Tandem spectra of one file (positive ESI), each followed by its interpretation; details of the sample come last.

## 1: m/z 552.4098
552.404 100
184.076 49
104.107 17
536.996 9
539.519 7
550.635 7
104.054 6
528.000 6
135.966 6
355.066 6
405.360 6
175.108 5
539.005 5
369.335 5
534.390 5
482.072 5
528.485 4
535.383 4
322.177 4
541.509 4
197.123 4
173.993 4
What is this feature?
A weak lead: LPC 20:0, C28H58NO7P, [M+H]+. Confidence 0.59. Retention time: 7.7 min.
Annotated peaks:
552.404: precursor
535.383: C28H56O7P+ (NH3 lost)
534.390: C28H57NO6P+ (H2O lost)
369.335: C23H45O3+
322.177: C14H29NO5P+
104.107: C5H14NO+

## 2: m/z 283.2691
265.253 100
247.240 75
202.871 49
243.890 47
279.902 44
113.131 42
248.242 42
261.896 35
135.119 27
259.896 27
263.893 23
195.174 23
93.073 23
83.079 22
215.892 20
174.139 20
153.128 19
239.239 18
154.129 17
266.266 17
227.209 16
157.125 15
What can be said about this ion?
Not annotated. Retention time: 7.5 min.

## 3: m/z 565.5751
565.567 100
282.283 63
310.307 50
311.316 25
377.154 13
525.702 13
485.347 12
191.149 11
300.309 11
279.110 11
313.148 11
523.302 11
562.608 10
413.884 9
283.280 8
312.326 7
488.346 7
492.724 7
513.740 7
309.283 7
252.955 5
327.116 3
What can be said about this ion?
Ion formula C36H73N2O2+; adduct and structure open. This scan alone may not settle the call. Retention time: 7.6 min.

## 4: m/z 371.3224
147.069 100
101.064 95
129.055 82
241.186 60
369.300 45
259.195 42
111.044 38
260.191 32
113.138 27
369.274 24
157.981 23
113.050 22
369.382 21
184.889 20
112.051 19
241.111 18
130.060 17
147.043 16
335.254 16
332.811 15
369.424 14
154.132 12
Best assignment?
Ion formula C22H43O4+; adduct and structure open. This scan alone may not settle the call. Some main peaks are unassigned, so the spectrum may be mixed. Retention time: 8.1 min.

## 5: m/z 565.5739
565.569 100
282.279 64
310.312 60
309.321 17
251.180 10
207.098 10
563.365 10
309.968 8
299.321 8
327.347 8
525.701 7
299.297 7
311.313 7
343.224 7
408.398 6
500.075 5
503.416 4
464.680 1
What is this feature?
[M+H]+ of C36H72N2O2; a weak lead is N-[2-(hexadecanoylamino)ethyl]octadecanamide, CCCCCCCCCCCCCCCCCC(=O)NCCNC(=O)CCCCCCCCCCCCCCC or something close to it. This scan alone may not settle the call. Confidence 0.61. Retention time: 7.6 min.
Annotated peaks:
565.569: precursor
310.312: C20H40NO+
299.297: C19H39O2+
282.279: C18H36NO+
Structure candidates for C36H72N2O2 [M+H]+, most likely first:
N-[2-(hexadecanoylamino)ethyl]octadecanamide, CCCCCCCCCCCCCCCCCC(=O)NCCNC(=O)CCCCCCCCCCCCCCC, p=61%
something else, p=39%

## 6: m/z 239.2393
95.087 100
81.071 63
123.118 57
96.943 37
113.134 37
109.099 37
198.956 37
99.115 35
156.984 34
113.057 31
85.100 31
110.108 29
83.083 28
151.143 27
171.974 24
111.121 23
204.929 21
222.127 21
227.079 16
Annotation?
Ranked ion formulas (unconfirmed): C16H31O+ 0.42. By mass alone: 123.118 C9H15+, 113.134 C8H17+, 95.087 C7H11+, 81.071 C6H9+. Retention time: 7.4 min.

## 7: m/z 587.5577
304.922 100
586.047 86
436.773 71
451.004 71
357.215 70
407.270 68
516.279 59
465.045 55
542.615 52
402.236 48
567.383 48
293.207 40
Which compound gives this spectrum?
Ion formula C36H72N2NaO2+; adduct and structure open. This ion alone may not settle the call. Retention time: 7.8 min.

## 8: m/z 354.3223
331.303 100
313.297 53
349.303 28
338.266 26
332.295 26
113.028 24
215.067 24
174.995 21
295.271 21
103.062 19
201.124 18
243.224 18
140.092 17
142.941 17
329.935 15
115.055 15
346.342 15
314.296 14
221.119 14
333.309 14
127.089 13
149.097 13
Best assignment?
By mass alone: 127.089 C6H11N2O+, 115.055 C9H7+. Retention time: 7.8 min.

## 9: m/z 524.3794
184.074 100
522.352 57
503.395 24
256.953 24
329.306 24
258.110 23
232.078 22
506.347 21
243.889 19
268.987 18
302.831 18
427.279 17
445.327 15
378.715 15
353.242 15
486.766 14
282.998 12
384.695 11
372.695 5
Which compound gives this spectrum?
Tentative composition C26H55NO7P+. This scan alone may not settle the call. Retention time: 7.3 min.

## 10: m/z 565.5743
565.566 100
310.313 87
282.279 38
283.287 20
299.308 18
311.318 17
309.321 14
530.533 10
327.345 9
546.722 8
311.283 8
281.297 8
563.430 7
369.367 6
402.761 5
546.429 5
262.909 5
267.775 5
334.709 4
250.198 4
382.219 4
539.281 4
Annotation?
[M+H]+ of C36H72N2O2; a weak lead is N-[2-(hexadecanoylamino)ethyl]octadecanamide, CCCCCCCCCCCCCCCCCC(=O)NCCNC(=O)CCCCCCCCCCCCCCC or something close to it. Confidence 0.52. Retention time: 7.7 min.
Annotated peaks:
565.566: precursor
530.533: C36H68NO+ (H2O + NH3 lost)
310.313: C20H40NO+
299.308: C18H39N2O+
282.279: C18H36NO+
281.297: C18H37N2+
Structure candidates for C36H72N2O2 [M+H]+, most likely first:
N-[2-(hexadecanoylamino)ethyl]octadecanamide, CCCCCCCCCCCCCCCCCC(=O)NCCNC(=O)CCCCCCCCCCCCCCC, p=44%
something else, p=56%

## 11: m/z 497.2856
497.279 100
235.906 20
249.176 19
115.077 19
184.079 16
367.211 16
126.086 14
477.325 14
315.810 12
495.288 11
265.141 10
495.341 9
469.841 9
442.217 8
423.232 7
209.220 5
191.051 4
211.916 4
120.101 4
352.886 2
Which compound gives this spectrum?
Tentative composition C28H43NaO4P+. This ion alone may not settle the call. Retention time: 8.0 min.

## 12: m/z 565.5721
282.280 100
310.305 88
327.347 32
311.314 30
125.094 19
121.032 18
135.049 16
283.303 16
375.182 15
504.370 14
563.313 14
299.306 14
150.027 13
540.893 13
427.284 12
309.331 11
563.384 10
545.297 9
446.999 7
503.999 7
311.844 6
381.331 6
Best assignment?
Ion formula C36H73N2O2+; adduct and structure open. This scan alone may not settle the call. Retention time: 7.6 min.

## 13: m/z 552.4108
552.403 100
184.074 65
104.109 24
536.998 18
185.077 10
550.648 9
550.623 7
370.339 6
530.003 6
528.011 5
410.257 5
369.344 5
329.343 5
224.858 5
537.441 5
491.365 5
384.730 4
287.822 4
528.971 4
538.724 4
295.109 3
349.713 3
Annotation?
Likely formula C28H58NO7P ([M+H]+, ion C28H59NO7P+). Likely class: Glycerophospholipids. Confidence 0.77. Retention time: 7.8 min.
Annotated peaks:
552.403: precursor
329.343: C21H45O2+
184.074: C5H15NO4P+
104.109: C5H14NO+

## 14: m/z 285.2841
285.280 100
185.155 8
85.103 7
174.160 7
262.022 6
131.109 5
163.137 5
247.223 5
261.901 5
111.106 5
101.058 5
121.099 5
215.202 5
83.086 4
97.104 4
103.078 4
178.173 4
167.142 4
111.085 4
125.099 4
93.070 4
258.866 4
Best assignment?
By mass alone: 85.103 C6H13+, 83.086 C6H11+. Retention time: 7.9 min.

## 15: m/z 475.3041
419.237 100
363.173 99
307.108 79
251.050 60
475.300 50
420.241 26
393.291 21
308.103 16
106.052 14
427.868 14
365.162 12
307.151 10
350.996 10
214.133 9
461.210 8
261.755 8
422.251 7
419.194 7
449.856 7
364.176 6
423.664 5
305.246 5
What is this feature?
Tentative composition C28H44O4P+. Confidence 0.59. Retention time: 8.1 min.
Annotated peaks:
475.300: precursor
419.237: C24H36O4P+ (C4H8 lost)
363.173: C20H28O4P+
307.108: C16H20O4P+
Structure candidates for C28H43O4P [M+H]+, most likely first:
bis(2,4-ditert-butylphenyl) hydrogen phosphate, CC(C)(C)c1ccc(OP(=O)(O)Oc2ccc(C(C)(C)C)cc2C(C)(C)C)c(C(C)(C)C)c1, p=28%
something else, p=72%

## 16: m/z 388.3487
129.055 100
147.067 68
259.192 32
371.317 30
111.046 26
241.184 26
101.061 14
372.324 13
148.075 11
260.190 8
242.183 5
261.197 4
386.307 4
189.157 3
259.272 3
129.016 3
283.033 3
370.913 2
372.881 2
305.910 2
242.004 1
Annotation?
Likely Di(2-ethylhexyl) adipate, CCCCC(CC)COC(=O)CCCCC(=O)OCC(CC)CCCC (C22H42O4, [M+NH4]+). Confidence 0.81. Retention time: 8.1 min.
Annotated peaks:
371.317: C22H43O4+ (NH3 lost)
259.192: C14H27O4+ (piece *OC(=O)CCCCC(=O)OCC(CC)CCCC)
147.067: C6H11O4+
129.055: C6H9O3+
111.046: C6H7O2+
101.061: C5H9O2+
Structure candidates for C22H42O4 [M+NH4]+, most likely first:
Di(2-ethylhexyl) adipate, CCCCC(CC)COC(=O)CCCCC(=O)OCC(CC)CCCC, p=81%
Dioctyl adipate, CCCCCCCCOC(=O)CCCCC(=O)OCCCCCCCC, p=7%
something else, p=12%

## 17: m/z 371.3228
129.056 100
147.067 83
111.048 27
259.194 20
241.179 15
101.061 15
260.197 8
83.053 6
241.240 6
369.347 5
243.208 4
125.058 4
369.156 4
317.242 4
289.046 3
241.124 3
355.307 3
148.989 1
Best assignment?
Tentatively Di(2-ethylhexyl) adipate, CCCCC(CC)COC(=O)CCCCC(=O)OCC(CC)CCCC (C22H42O4, [M+H]+). Likely class: Fatty Acyls. Confidence 0.70. Retention time: 8.0 min.
Annotated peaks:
259.194: C14H27O4+
241.179: C14H25O3+
147.067: C6H11O4+
129.056: C6H9O3+
101.061: C5H9O2+
Structure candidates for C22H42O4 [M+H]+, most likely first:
Di(2-ethylhexyl) adipate, CCCCC(CC)COC(=O)CCCCC(=O)OCC(CC)CCCC, p=70%
bis(2,2,4-trimethylpentyl) hexanedioate, CC(C)CC(C)(C)COC(=O)CCCCC(=O)OCC(C)(C)CC(C)C, p=5%
Dioctyl adipate, CCCCCCCCOC(=O)CCCCC(=O)OCCCCCCCC, p=4%
something else, p=21%

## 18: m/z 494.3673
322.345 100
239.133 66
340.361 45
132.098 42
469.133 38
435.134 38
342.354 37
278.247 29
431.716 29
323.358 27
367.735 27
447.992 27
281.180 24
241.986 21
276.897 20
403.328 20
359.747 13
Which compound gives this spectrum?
Ranked ion formulas (unconfirmed): C32H48NO3+ 0.17. Retention time: 7.5 min.

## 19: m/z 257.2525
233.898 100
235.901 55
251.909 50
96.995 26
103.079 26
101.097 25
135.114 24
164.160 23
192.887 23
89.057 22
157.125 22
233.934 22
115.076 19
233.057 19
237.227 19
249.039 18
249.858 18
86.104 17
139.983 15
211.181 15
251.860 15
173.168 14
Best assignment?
Tentative composition C16H33O2+. This scan alone may not settle the call. Retention time: 7.4 min.

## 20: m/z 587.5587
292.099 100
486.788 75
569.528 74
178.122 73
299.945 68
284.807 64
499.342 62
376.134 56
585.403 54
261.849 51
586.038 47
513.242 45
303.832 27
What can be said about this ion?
Ion formula C36H72N2NaO2+; adduct and structure open. This ion alone may not settle the call. Retention time: 7.7 min.

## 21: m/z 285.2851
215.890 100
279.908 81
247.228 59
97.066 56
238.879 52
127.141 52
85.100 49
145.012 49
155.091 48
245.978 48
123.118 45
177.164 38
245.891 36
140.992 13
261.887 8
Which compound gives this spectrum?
By mass alone: 85.100 C6H13+. Retention time: 8.0 min.

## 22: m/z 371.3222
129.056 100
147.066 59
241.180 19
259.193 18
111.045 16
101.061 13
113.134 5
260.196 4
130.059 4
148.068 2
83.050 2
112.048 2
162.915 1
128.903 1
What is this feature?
Likely Di(2-ethylhexyl) adipate, CCCCC(CC)COC(=O)CCCCC(=O)OCC(CC)CCCC (C22H42O4, [M+H]+). Likely class: Fatty Acyls. Confidence 0.71. Retention time: 8.1 min.
Annotated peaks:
259.193: C14H27O4+ (piece *OC(=O)CCCCC(=O)OCC(CC)CCCC)
241.180: C14H25O3+ (piece *C(=O)CCCCC(=O)OCC(CC)CCCC)
147.066: C6H11O4+
129.056: C6H9O3+
113.134: C8H17+ (piece *CC(CC)CCCC)
111.045: C6H7O2+
101.061: C5H9O2+
Structure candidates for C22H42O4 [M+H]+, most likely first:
Di(2-ethylhexyl) adipate, CCCCC(CC)COC(=O)CCCCC(=O)OCC(CC)CCCC, p=71%
bis(2,2,4-trimethylpentyl) hexanedioate, CC(C)CC(C)(C)COC(=O)CCCCC(=O)OCC(C)(C)CC(C)C, p=5%
Dioctyl adipate, CCCCCCCCOC(=O)CCCCC(=O)OCCCCCCCC, p=4%
something else, p=20%

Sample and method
Species: Homo sapiens
Mass spectrometer: maXis
Preparation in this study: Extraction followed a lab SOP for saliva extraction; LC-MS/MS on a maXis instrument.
Study design: Cultures of human cells and their media were analysed by LC-MS on a maXis instrument.
Sample metadata: material: cell culture; method: maXis
Data set: Human cell cultures
